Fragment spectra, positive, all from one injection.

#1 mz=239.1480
strong (>30%): 45.0338 [C2H5O+] 89.0596 [C4H9O2+]
medium (5-30%): 55.0552 [C4H7+] 79.0559 81.0694 [C6H9+] 84.9613 91.0552 [C7H7+] 135.0408 221.0657
weak (<5%): 133.0791
Annotation: Likely pentaethylene glycol, OCCOCCOCCOCCOCCO (C10H22O6, [M+H]+). RT 80.2 min.
Candidates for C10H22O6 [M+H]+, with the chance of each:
- pentaethylene glycol, OCCOCCOCCOCCOCCO 78%
- other 22%

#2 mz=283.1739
strong (>30%): 45.0341 [C2H5O+] 177.0867
medium (5-30%): 89.0588 [C4H9O2+] 111.0788 124.1112 127.0750 [C7H11O2+] 201.1161 220.1643
weak (<5%): 80.9467 214.8969 255.1314
Annotation: Tentatively Hexaethylene glycol, OCCOCCOCCOCCOCCOCCO (C12H26O7, [M+H]+). The call may need more than this one scan. RT 80.3 min.
Candidates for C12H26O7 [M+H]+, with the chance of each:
- Hexaethylene glycol, OCCOCCOCCOCCOCCOCCO 56%
- other 44%

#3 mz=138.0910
strong (>30%): 121.0887 [C8H11N+•] 138.0908 [precursor]
medium (5-30%): 41.0393 [C3H5+] 80.0480 97.0739
weak (<5%): 77.0349 93.0714 110.0941 120.0804
Annotation: C8H12NO+; most likely C8H11NO as [M+H]+. No structure assigned. RT 80.3 min.
Candidates, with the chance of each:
- 2,4,6-Trimethylpyridine 1-oxide, Cc1cc(C)[n+]([O-])c(C)c1 as [M+H]+ 25%
- 1-hydroxy-2,4,5-trimethylpyridin-1-ium, Cc1cc(C)[n+](O)cc1C as [M]+ 13%
- 1-hydroxy-2,3,6-trimethylpyridin-1-ium, Cc1ccc(C)[n+](O)c1C as [M]+ 9%
- 1-hydroxy-2,3,4-trimethylpyridin-1-ium, Cc1cc[n+](O)c(C)c1C as [M]+ 7%
- 2,3,5-trimethyl-1-oxidopyridin-1-ium, Cc1cc(C)c(C)[n+]([O-])c1 as [M+H]+ 4%
- other 42%

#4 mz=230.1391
strong (>30%): 230.1395 [precursor]
medium (5-30%): 44.0481 66.0335 [C4H4N+] 82.0650 [C5H8N+] 84.9605 107.0600 [C6H7N2+] 124.0868 [C6H10N3+] 189.1099 212.0563 212.1994
weak (<5%): 42.0330 [C2H4N+] 57.0685 59.0718 156.8839
Annotation: Tentative composition C12H16N5+. The call may need more than this one scan. RT 80.5 min.

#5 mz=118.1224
strong (>30%): 58.0655 [C3H8N+] 59.0734
medium (5-30%): 44.0501 [C2H6N+] 45.0340 [C2H5O+] 72.0813 [C4H10N+] 74.0968 [C4H12N+] 100.1120 [C6H14N+] 118.1219 [precursor]
Annotation: Likely N,N-Diethylethanolamine, CCN(CC)CCO (C6H15NO, [M+H]+). Class: Organonitrogen compounds. RT 80.6 min.
Candidates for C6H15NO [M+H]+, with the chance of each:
- N,N-Diethylethanolamine, CCN(CC)CCO 80%
- other 20%

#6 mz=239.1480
strong (>30%): 45.0347 [C2H5O+]
medium (5-30%): 84.9598 111.0794 [C7H11O+] 133.0837 181.0794 225.0713
weak (<5%): 83.0882
Annotation: Likely pentaethylene glycol, OCCOCCOCCOCCOCCO (C10H22O6, [M+H]+). Class: Organooxygen compounds. A better scan would help confirm this. RT 80.7 min.
Candidates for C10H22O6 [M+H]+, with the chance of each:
- pentaethylene glycol, OCCOCCOCCOCCOCCO 76%
- other 24%

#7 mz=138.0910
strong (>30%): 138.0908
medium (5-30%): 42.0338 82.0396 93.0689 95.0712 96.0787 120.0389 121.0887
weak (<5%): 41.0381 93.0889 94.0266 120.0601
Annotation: C8H12NO+; most likely C8H11NO as [M+H]+. No structure assigned. RT 80.8 min.

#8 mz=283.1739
strong (>30%): 45.0346 [C2H5O+]
medium (5-30%): 61.0402 83.0821 89.0587 [C4H9O2+] 133.0869 [C6H13O3+] 177.0856 251.0759 268.0914
weak (<5%): 107.0481 [C7H7O+]
Annotation: Tentatively Hexaethylene glycol, OCCOCCOCCOCCOCCOCCO (C12H26O7, [M+H]+). The call may need more than this one scan. RT 80.8 min.
Candidates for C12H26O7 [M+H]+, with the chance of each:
- Hexaethylene glycol, OCCOCCOCCOCCOCCOCCO 63%
- other 37%

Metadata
Species: Homo sapiens
Mass spectrometer: 6545 Q-TOF LC/MS
Dataset: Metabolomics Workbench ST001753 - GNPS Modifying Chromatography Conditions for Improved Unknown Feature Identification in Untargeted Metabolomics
